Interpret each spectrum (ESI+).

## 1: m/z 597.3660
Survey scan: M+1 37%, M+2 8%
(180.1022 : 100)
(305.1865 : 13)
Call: Likely Stercobilinogen, CCC1C(=O)NC(Cc2[nH]c(Cc3[nH]c(CC4NC(=O)C(C)C4CC)c(C)c3CCC(=O)O)c(CCC(=O)O)c2C)C1C (C33H48N4O6, [M+H]+). (p = 0.76). Elutes at 1.5 min. CE 30.
Fragment ions: 180.1022 = C10H14NO2+; 305.1865 = C17H25N2O3+
Structure candidates for C33H48N4O6 [M+H]+, most likely first: Stercobilinogen, CCC1C(=O)NC(Cc2[nH]c(Cc3[nH]c(CC4NC(=O)C(C)C4CC)c(C)c3CCC(=O)O)c(CCC(=O)O)c2C)C1C (76%); other (24%)

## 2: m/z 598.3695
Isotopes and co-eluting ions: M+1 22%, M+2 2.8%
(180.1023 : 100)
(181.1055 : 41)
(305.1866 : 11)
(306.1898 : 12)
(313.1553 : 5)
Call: Likely Stercobilinogen, CCC1C(=O)NC(Cc2[nH]c(Cc3[nH]c(CC4NC(=O)C(C)C4CC)c(C)c3CCC(=O)O)c(CCC(=O)O)c2C)C1C (C33H48N4O6, [M+H]+). What was isolated is the M+1 isotope of that ion. (p = 0.71). Elutes at 1.5 min. CE 30.

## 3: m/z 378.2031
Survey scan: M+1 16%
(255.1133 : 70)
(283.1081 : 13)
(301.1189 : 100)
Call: Tentative composition C19H28N3O5+. (p = 0.51). Elutes at 1.5 min. CE 30.
Fragment ions: 283.1081 = C16H15N2O3+ loss of C3H13NO2; 301.1189 = C16H17N2O4+ loss of C3H11NO

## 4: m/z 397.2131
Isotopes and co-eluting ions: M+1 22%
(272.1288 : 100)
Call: Tentative composition C23H29N2O4+. (p = 0.90). Elutes at 1.6 min. CE 30.
Fragment ions: 272.1288 = C16H18NO3+

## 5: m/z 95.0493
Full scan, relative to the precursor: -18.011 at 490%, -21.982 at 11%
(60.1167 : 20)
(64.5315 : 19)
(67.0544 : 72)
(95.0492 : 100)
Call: Ion formula C6H7O+; adduct and structure open. A better scan would help confirm this. (p = 0.95). Elutes at 1.7 min. CE 30.
Fragment ions: 67.0544 = C5H7+ loss of CO; 95.0492 = C6H7O+ (precursor)

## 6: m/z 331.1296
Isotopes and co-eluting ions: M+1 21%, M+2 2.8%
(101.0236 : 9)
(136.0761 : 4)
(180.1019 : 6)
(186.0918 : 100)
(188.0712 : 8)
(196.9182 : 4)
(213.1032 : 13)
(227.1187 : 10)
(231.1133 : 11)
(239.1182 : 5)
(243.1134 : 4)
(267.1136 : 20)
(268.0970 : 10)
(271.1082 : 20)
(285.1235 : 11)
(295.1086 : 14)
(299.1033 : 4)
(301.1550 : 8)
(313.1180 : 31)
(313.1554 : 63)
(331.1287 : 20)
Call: Tentative composition C17H19N2O5+. (p = 0.60). Elutes at 1.5 min. CE 30.
Fragment ions: 101.0236 = C4H5O3+; 136.0761 = C8H10NO+; 180.1019 = C10H14NO2+; 186.0918 = C12H12NO+; 188.0712 = C11H10NO2+; 213.1032 = C13H13N2O+; 227.1187 = C14H15N2O+; 231.1133 = C13H15N2O2+; 239.1182 = C15H15N2O+ loss of C2H4O4; 243.1134 = C14H15N2O2+ loss of C3H4O3; 267.1136 = C16H15N2O2+ loss of CH2O2 + H2O; 268.0970 = C16H14NO3+ loss of CH5NO2; 271.1082 = C15H15N2O3+ loss of C2H4O2; 285.1235 = C16H17N2O3+ loss of CH2O2; 295.1086 = C17H15N2O3+ loss of 2 H2O; 299.1033 = C16H15N2O4+ loss of CH4O; 331.1287 = C17H19N2O5+ (precursor)

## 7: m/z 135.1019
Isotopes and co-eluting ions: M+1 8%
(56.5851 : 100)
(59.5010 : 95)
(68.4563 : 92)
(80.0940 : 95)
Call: Ion formula C6H15O3+; adduct and structure open. A better scan would help confirm this. Much of the strong signal is not assigned to this ion. Elutes at 1.7 min. CE 30.

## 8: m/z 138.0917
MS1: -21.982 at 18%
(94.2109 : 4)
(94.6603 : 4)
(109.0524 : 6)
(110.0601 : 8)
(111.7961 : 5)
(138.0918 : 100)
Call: Likely formula C8H11NO ([M+H]+, ion C8H12NO+). (p = 0.97). Elutes at 1.7 min. CE 30.
Fragment ions: 109.0524 = C6H7NO+•; 110.0601 = C6H8NO+ loss of C2H4; 138.0918 = C8H12NO+ (precursor)
Structure candidates for C8H11NO [M+H]+, most likely first: p-phenetidine, CCOc1ccc(N)cc1 (11%); 4-(ethylamino)phenol, CCNc1ccc(O)cc1 (5%); 2-(ethylamino)phenol, CCNc1ccccc1O (3%); other (81%)

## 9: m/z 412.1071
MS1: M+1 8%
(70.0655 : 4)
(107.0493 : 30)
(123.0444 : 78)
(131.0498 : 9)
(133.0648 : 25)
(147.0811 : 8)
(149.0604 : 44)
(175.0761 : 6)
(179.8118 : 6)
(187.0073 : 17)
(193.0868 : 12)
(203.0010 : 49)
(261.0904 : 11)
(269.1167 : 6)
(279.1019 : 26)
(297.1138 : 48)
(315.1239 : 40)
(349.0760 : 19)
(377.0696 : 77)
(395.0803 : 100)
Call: Neutral losses: NH3 to 395.0803, H2O + NH3 to 377.0696. Small ions: 133.0648 C9H9O+, 123.0444 C7H7O2+, 107.0493 C7H7O+. Formula: undetermined. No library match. Elutes at 1.7 min. CE 30.

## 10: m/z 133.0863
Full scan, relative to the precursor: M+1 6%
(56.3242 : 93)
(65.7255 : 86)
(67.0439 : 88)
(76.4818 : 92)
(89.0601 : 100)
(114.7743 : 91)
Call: Ion formula C6H13O3+; adduct and structure open. A better scan would help confirm this. Much of the strong signal is not assigned to this ion. Elutes at 1.7 min. CE 30.

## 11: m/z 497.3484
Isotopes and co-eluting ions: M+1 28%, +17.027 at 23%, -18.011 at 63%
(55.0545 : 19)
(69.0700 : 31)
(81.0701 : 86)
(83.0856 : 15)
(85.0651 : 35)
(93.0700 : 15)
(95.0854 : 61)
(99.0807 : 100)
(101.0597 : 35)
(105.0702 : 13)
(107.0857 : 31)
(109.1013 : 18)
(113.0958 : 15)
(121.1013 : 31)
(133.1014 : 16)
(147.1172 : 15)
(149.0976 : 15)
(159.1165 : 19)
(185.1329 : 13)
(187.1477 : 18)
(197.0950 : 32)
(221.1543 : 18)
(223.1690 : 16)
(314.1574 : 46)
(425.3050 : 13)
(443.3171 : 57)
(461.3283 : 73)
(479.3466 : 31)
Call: Neutral losses: 3 H2O to 443.3171. Candidate ion formulas, none certain: C28H49O7+ 0.76. Top candidate: [M+H]+ of C28H48O7. If C28H49O7+: assigned ions: 461.3283 C28H45O5+, 443.3171 C28H43O4+, 425.3050 C28H41O3+, 223.1690 C14H23O2+, 221.1543 C14H21O2+, 187.1477 C14H19+, 185.1329 C14H17+, 159.1165 C12H15+, 147.1172 C11H15+, 133.1014 C10H13+, 121.1013 C9H13+, 113.0958 C7H13O+, 109.1013 C8H13+, 107.0857 C8H11+, 105.0702 C8H9+, 101.0597 C5H9O2+, 99.0807 C6H11O+, 95.0854 C7H11+, 93.0700 C7H9+, 85.0651 C5H9O+, 83.0856 C6H11+, 81.0701 C6H9+, 69.0700 C5H9+, 55.0545 C4H7+. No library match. Elutes at 1.5 min. CE 30.

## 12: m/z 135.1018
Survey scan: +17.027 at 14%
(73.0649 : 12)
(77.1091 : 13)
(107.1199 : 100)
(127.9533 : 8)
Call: Tentative composition C6H15O3+. A better scan would help confirm this. Much of the strong signal is not assigned to this ion. Elutes at 1.6 min. CE 30.

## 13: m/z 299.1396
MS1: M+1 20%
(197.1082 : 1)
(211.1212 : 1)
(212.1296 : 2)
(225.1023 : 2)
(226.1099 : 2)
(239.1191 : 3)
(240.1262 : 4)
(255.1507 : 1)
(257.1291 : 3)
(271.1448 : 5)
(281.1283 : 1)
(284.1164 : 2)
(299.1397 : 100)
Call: Ion formula C17H19N2O3+; adduct and structure open. A better scan would help confirm this. (p = 0.94). Elutes at 1.6 min. CE 30.
Fragment ions: 197.1082 = C13H13N2+; 225.1023 = C14H13N2O+ loss of C3H6O2; 226.1099 = C14H14N2O+•; 239.1191 = C15H15N2O+ loss of C2H4O2; 240.1262 = C15H16N2O+•; 255.1507 = C16H19N2O+ loss of CO2; 257.1291 = C15H17N2O2+ loss of C2H2O; 271.1448 = C16H19N2O2+ loss of CO; 281.1283 = C17H17N2O2+ loss of H2O; 284.1164 = C16H16N2O3+•; 299.1397 = C17H19N2O3+ (precursor)

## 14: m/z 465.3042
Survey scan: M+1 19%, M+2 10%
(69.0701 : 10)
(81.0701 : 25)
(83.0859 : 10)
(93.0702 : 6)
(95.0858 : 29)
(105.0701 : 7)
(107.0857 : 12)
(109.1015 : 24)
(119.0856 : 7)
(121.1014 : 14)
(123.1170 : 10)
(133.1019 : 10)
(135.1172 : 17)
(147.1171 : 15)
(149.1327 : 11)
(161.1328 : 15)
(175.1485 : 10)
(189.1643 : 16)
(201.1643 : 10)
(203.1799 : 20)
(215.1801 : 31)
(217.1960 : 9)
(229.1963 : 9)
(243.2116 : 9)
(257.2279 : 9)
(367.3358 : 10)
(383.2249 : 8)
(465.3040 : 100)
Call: Likely formula C27H48O6S ([M+H-2H2O]+, ion C27H45O4S+). Likely class: Steroids and steroid derivatives. (p = 0.89). Elutes at 1.5 min. CE 30.
Fragment ions: 69.0701 = C5H9+; 81.0701 = C6H9+; 83.0859 = C6H11+; 93.0702 = C7H9+; 95.0858 = C7H11+; 105.0701 = C8H9+; 107.0857 = C8H11+; 109.1015 = C8H13+; 119.0856 = C9H11+; 121.1014 = C9H13+; 123.1170 = C9H15+; 133.1019 = C10H13+; 135.1172 = C10H15+; 147.1171 = C11H15+; 149.1327 = C11H17+; 161.1328 = C12H17+; 175.1485 = C13H19+; 189.1643 = C14H21+; 201.1643 = C15H21+; 203.1799 = C15H23+; 215.1801 = C16H23+; 217.1960 = C16H25+; 229.1963 = C17H25+; 243.2116 = C18H27+; 257.2279 = C19H29+; 367.3358 = C27H43+ loss of H2O4S; 383.2249 = C21H35O4S+ loss of C6H10; 465.3040 = C27H45O4S+ (precursor)
Structure candidates, most likely first: CC(CCCC(C)C1CCC2C3C(O)CC4CC(O)CCC4(C)C3CCC12C)COS(=O)(=O)O as [M+H-2H2O]+ (in silico) (10%); CC(C)=CCCC(C)C1CCC2C3CC=C4CC(OS(=O)(=O)O)CCC4(C)C3CCC12C as [M+H]+ (7%); CC(C)C(CCC(C)C1CCC2C3C(O)CC4CC(O)CCC4(C)C3CCC12C)OS(=O)(=O)O as [M+H-2H2O]+ (5%); other (78%)

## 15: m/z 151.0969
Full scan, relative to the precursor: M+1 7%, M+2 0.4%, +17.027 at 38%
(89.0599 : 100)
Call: Likely Triethylene glycol, OCCOCCOCCO (C6H14O4, [M+H]+). Likely class: Organooxygen compounds. (p = 0.81). Elutes at 1.7 min. CE 30.
Fragment ions: 89.0599 = C4H9O2+ (*CCOCCO)
Structure candidates for C6H14O4 [M+H]+, most likely first: Triethylene glycol, OCCOCCOCCO (81%); other (19%)

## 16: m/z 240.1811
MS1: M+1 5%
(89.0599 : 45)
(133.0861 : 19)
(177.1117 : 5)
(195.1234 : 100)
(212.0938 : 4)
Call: Likely 3,6,9,12-Tetraoxatetradecan-1-ol, CCOCCOCCOCCOCCO (C10H22O5, [M+NH4]+). Likely class: Organooxygen compounds. (p = 0.72). Elutes at 1.7 min. CE 30.
Fragment ions: 89.0599 = C4H9O2+; 177.1117 = C8H17O4+ loss of C2H9NO; 195.1234 = C8H19O5+ loss of C2H7N
Structure candidates for C10H22O5 [M+NH4]+, most likely first: 3,6,9,12-Tetraoxatetradecan-1-ol, CCOCCOCCOCCOCCO (72%); other (28%)

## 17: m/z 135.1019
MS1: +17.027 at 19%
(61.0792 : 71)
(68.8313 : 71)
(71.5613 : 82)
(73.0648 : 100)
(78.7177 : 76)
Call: Ion formula C6H15O3+; adduct and structure open. A better scan would help confirm this. Much of the strong signal is not assigned to this ion. Elutes at 1.6 min. CE 30.

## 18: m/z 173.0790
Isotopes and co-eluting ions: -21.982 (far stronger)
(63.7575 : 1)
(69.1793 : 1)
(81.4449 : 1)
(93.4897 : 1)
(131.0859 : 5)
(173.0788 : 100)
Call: Ion formula C6H14NaO4+; adduct and structure open. Another ion of the same compound would help confirm this. Elutes at 1.7 min. CE 30.

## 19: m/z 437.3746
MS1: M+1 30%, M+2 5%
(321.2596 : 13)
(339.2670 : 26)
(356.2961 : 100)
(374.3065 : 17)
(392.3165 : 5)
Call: Likely formula C26H45NO3 ([M+NH4]+, ion C26H49N2O3+). Likely class: Steroids and steroid derivatives. (p = 0.70). Elutes at 1.6 min. CE 30.
Fragment ions: 356.2961 = C24H38NO+ loss of C2H11NO2; 374.3065 = C24H40NO2+ loss of C2H9NO; 392.3165 = C24H42NO3+ loss of C2H7N

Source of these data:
Species: Homo sapiens
Acquired on: Thermo Q Exactive Plus Orbitrap
Material: jejunum lumen supernatant
Time: time point 3
Method: HILIC, positive mode
Sample: factor: Time point 3
Dataset: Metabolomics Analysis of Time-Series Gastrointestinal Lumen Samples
